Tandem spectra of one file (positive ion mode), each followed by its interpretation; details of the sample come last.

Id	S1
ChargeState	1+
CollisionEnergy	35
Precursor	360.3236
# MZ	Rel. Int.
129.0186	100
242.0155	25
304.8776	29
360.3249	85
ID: Ion formula C22H43NNaO+; adduct and structure open. Another ion of the same compound would help confirm this. It comes off at 932 s.

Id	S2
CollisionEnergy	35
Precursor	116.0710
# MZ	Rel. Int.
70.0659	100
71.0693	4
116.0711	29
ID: [M+H]+ of C5H9NO2; probably Proline, O=C(O)C1CCCN1 or a near isomer. (p = 0.85). It comes off at 932 s.
Assigned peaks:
- 116.0711 precursor
- 70.0659 C4H8N+ (loss of CH2O2)
Candidates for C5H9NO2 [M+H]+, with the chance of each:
- Proline, O=C(O)C1CCCN1 0.23
- not listed 0.77

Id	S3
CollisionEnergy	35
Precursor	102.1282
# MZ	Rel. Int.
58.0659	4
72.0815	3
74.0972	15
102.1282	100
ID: [M+H]+ of C6H15N; best candidate, uncertain: Triethylamine, CCN(CC)CC. Likely class: Organonitrogen compounds. (p = 0.55). It comes off at 932 s.
Assigned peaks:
- 102.1282 precursor
- 74.0972 C4H12N+ (loss of C2H4)
- 72.0815 C4H10N+ (loss of C2H6)
- 58.0659 C3H8N+ (loss of C3H8)
Candidates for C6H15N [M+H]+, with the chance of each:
- Triethylamine, CCN(CC)CC 0.55
- not listed 0.45

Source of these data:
Source: Bacteroides thetaiotaomicron
Acquired on: Thermo Q-Exactive HF
Treatment: 13C-labelled inulin tracer
Material: microbial cells
Strain: ATCC 29148
Method: HILIC-HRMS
Time: 24 h
Run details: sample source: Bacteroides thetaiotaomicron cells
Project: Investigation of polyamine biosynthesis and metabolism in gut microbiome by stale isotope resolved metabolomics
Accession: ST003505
